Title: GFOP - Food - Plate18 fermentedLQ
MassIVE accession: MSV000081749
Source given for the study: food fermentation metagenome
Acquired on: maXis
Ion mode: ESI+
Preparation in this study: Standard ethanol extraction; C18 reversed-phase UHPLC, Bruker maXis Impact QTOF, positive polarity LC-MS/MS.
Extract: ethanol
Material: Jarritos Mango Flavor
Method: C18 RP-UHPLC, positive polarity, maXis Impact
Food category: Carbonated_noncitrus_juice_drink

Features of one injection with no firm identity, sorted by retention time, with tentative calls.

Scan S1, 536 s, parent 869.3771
197.079|4 [C8H14NaO4+]; 219.062|7 [C10H12NaO4+]; 239.094|6; 377.169|4; 437.196|3; 455.187|5; 483.222|3; 781.335|3; 809.345|3; 869.377|100 [precursor]
Result: Tentatively Sucrose acetate isobutyrate, CC(=O)OCC1OC(OC2(COC(C)=O)OC(COC(=O)C(C)C)C(OC(=O)C(C)C)C2OC(=O)C(C)C)C(OC(=O)C(C)C)C(OC(=O)C(C)C)C1OC(=O)C(C)C or a related isomer (C40H62O19, [M+Na]+).
Candidates for C40H62O19 [M+Na]+, with the chance of each: Sucrose acetate isobutyrate, CC(=O)OCC1OC(OC2(COC(C)=O)OC(COC(=O)C(C)C)C(OC(=O)C(C)C)C2OC(=O)C(C)C)C(OC(=O)C(C)C)C(OC(=O)C(C)C)C1OC(=O)C(C)C, p=0.60; not listed, p=0.40

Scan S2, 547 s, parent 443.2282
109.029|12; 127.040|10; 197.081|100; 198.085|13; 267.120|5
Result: Fragments with one fitting formula: 127.040 C6H7O3+, 109.029 C6H5O2+.

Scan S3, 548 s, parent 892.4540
109.029|15 [C6H5O2+]; 127.039|6 [C6H7O3+]; 197.081|100 [C10H13O4+]; 198.084|12; 219.063|15; 267.123|84 [C14H19O5+]; 268.126|13; 307.116|8 [C16H19O6+]; 395.166|5; 415.197|9 [C20H31O9+]; 437.180|4 [C22H29O9+]; 443.227|14 [C22H35O9+]; 455.189|17; 465.209|16; 483.220|14 [C24H35O10+]; 809.355|8
Result: Ion C42H70NO19+, likely [M+NH4]+ of C42H66O19; structure open. Likely class: Organooxygen compounds.
Candidates for C42H66O19 [M+NH4]+, with the chance of each: CC(=O)OC1C(OC(=O)C(C)C)C(COC(=O)C(C)C)OC1(COC(=O)C(C)C)OC1OC(COC(=O)C(C)C)C(OC(=O)C(C)C)C(OC(=O)C(C)C)C1OC(=O)C(C)C, p=0.18; CC(=O)OCC1OC(OC2OC(COC(=O)C(C)C)C(OC(=O)C(C)C)C(OC(=O)C(C)C)C2OC(=O)C(C)C)C(OC(=O)C(C)C)C(OC(=O)C(C)C)C1OC(=O)C(C)C, p=0.07; CC(=O)OC1C(COC(=O)C(C)C)OC(OC2OC(COC(=O)C(C)C)C(OC(=O)C(C)C)C(OC(=O)C(C)C)C2OC(=O)C(C)C)C(OC(=O)C(C)C)C1OC(=O)C(C)C, p=0.03; not listed, p=0.72

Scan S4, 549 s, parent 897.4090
109.029|1 [C6H5O2+]; 181.084|1 [C8H14NaO3+]; 197.081|4 [C10H13O4+]; 198.084|1; 219.063|3 [C10H12NaO4+]; 267.123|3 [C14H19O5+]; 268.126|1; 307.115|2 [C14H20NaO6+]; 377.157|1; 395.169|1; 437.179|2; 455.189|4; 456.192|1; 465.211|3; 466.214|1; 483.221|4; 484.224|1; 809.358|2; 810.361|1; 837.386|1 [C40H62NaO17+ (loss of C2H4O2)]; 897.409|100 [precursor]
Result: Ion C42H66NaO19+, likely [M+Na]+ of C42H66O19; structure open. Likely class: Organooxygen compounds.
Candidates for C42H66O19 [M+Na]+, with the chance of each: CC(=O)OC1C(OC(=O)C(C)C)C(COC(=O)C(C)C)OC1(COC(=O)C(C)C)OC1OC(COC(=O)C(C)C)C(OC(=O)C(C)C)C(OC(=O)C(C)C)C1OC(=O)C(C)C, p=0.10; CC(=O)OCC1OC(OC2OC(COC(=O)C(C)C)C(OC(=O)C(C)C)C(OC(=O)C(C)C)C2OC(=O)C(C)C)C(OC(=O)C(C)C)C(OC(=O)C(C)C)C1OC(=O)C(C)C, p=0.09; CC(=O)OC1C(COC(=O)C(C)C)OC(OC2OC(COC(=O)C(C)C)C(OC(=O)C(C)C)C(OC(=O)C(C)C)C2OC(=O)C(C)C)C(OC(=O)C(C)C)C1OC(=O)C(C)C, p=0.08; not listed, p=0.73

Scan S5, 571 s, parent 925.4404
109.029|1 [C6H5O2+]; 197.081|4 [C10H13O4+]; 198.085|1; 219.063|2 [C10H12NaO4+]; 267.123|3 [C14H19O5+]; 268.126|1; 307.115|2 [C14H20NaO6+]; 377.157|1; 395.168|1; 465.210|4; 466.213|1; 483.221|6; 484.225|1; 837.391|2; 838.393|1; 922.009|1; 925.440|100 [precursor]
Result: Tentatively CC(C)C(=O)OCC1OC(OC2C(COC(=O)C(C)C)OC(OC(=O)C(C)C)C(OC(=O)C(C)C)C2OC(=O)C(C)C)C(OC(=O)C(C)C)C(OC(=O)C(C)C)C1OC(=O)C(C)C or a related isomer (C44H70O19, [M+Na]+). Likely class: Organooxygen compounds.
Candidates for C44H70O19 [M+Na]+, with the chance of each: CC(C)C(=O)OCC1OC(OC2(COC(=O)C(C)C)OC(COC(=O)C(C)C)C(OC(=O)C(C)C)C2OC(=O)C(C)C)C(OC(=O)C(C)C)C(OC(=O)C(C)C)C1OC(=O)C(C)C, p=0.24; CCCC(=O)OCC1OC(OC2C(COC(=O)CCC)OC(COC(=O)CCC)(OC(=O)CCC)C2OC(=O)CCC)C(OC(=O)CCC)C(OC(=O)CCC)C1OC(=O)CCC, p=0.11; CC(C)C(=O)OCC1OC(OC2C(COC(=O)C(C)C)OC(OC(=O)C(C)C)C(OC(=O)C(C)C)C2OC(=O)C(C)C)C(OC(=O)C(C)C)C(OC(=O)C(C)C)C1OC(=O)C(C)C, p=0.08; CC(C)C(=O)OCC1OC(OC2OC(COC(=O)C(C)C)C(OC(=O)C(C)C)C(OC(=O)C(C)C)C2OC(=O)C(C)C)C(OC(=O)C(C)C)C(OC(=O)C(C)C)C1OC(=O)C(C)C, p=0.07; CCCC(=O)OCC1OC(OC2(COC(=O)CCC)OC(COC(=O)CCC)C(OC(=O)CCC)C2OC(=O)CCC)C(OC(=O)CCC)C(OC(=O)CCC)C1OC(=O)CCC, p=0.07; not listed, p=0.43

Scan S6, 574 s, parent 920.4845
109.029|13 [C6H5O2+]; 127.039|6 [C6H7O3+]; 197.081|100 [C10H13O4+]; 198.085|9; 219.062|18; 267.123|85 [C14H19O5+]; 268.125|13; 307.116|9 [C16H19O6+]; 377.155|6 [C27H21O2+]; 395.167|6; 443.229|21 [C22H35O9+]; 444.228|6; 465.211|27 [C24H33O9+]; 483.221|37 [C24H35O10+]; 837.389|12
Result: Tentatively CC(C)C(=O)OCC1OC(OC2C(COC(=O)C(C)C)OC(OC(=O)C(C)C)C(OC(=O)C(C)C)C2OC(=O)C(C)C)C(OC(=O)C(C)C)C(OC(=O)C(C)C)C1OC(=O)C(C)C or a related isomer (C44H70O19, [M+NH4]+).
Candidates for C44H70O19 [M+NH4]+, with the chance of each: CC(C)C(=O)OCC1OC(OC2(COC(=O)C(C)C)OC(COC(=O)C(C)C)C(OC(=O)C(C)C)C2OC(=O)C(C)C)C(OC(=O)C(C)C)C(OC(=O)C(C)C)C1OC(=O)C(C)C, p=0.15; CC(C)C(=O)OCC1OC(OC2C(COC(=O)C(C)C)OC(OC(=O)C(C)C)C(OC(=O)C(C)C)C2OC(=O)C(C)C)C(OC(=O)C(C)C)C(OC(=O)C(C)C)C1OC(=O)C(C)C, p=0.08; CCCC(=O)OCC1OC(OC2C(COC(=O)CCC)OC(COC(=O)CCC)(OC(=O)CCC)C2OC(=O)CCC)C(OC(=O)CCC)C(OC(=O)CCC)C1OC(=O)CCC, p=0.08; CC(C)C(=O)OCC1OC(OC2OC(COC(=O)C(C)C)C(OC(=O)C(C)C)C(OC(=O)C(C)C)C2OC(=O)C(C)C)C(OC(=O)C(C)C)C(OC(=O)C(C)C)C1OC(=O)C(C)C, p=0.07; CCCC(=O)OCC1OC(OC2(COC(=O)CCC)OC(COC(=O)CCC)C(OC(=O)CCC)C2OC(=O)CCC)C(OC(=O)CCC)C(OC(=O)CCC)C1OC(=O)CCC, p=0.06; not listed, p=0.56

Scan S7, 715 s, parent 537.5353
281.295|12 [C18H37N2+]; 282.279|100 [C18H36NO+]; 283.283|19; 299.306|22 [C18H39N2O+]; 300.309|4; 537.536|4 [precursor]
Result: Tentatively N-[2-(hexadecanoylamino)ethyl]hexadecanamide, CCCCCCCCCCCCCCCC(=O)NCCNC(=O)CCCCCCCCCCCCCCC or a related isomer (C34H68N2O2, [M+H]+). Likely class: Fatty Acyls.
Candidates for C34H68N2O2 [M+H]+, with the chance of each: N-[2-(hexadecanoylamino)ethyl]hexadecanamide, CCCCCCCCCCCCCCCC(=O)NCCNC(=O)CCCCCCCCCCCCCCC, p=0.68; not listed, p=0.32

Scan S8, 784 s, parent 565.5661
281.296|12 [C18H37N2+]; 282.279|100 [C18H36NO+]; 283.282|18; 299.305|23 [C18H39N2O+]; 300.306|4; 309.328|24 [C20H41N2+]; 310.310|98 [C20H40NO+]; 311.315|25; 327.336|29 [C20H43N2O+]; 565.565|12 [precursor]
Result: Likely N-[2-(hexadecanoylamino)ethyl]octadecanamide, CCCCCCCCCCCCCCCCCC(=O)NCCNC(=O)CCCCCCCCCCCCCCC or a close isomer (C36H72N2O2, [M+H]+). Likely class: Fatty Acyls.
Candidates for C36H72N2O2 [M+H]+, with the chance of each: N-[2-(hexadecanoylamino)ethyl]octadecanamide, CCCCCCCCCCCCCCCCCC(=O)NCCNC(=O)CCCCCCCCCCCCCCC, p=0.73; not listed, p=0.27

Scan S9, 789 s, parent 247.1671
107.062|10; 124.088|100 [C6H10N3+]; 125.094|5; 148.086|35 [C8H10N3+ (loss of C4H9N3)]; 165.112|6; 189.088|5 [C8H9N6+ (loss of C4H10)]
Result: Tentative composition C12H19N6+.

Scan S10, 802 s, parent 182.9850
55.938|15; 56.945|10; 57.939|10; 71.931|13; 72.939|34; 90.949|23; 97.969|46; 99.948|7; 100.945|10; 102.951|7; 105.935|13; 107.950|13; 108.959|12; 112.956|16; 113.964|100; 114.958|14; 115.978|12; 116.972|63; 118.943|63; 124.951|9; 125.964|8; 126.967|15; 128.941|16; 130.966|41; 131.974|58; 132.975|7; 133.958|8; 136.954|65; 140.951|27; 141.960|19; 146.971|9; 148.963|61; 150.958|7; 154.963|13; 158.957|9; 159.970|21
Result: Likely inorganic or metal-containing ion.
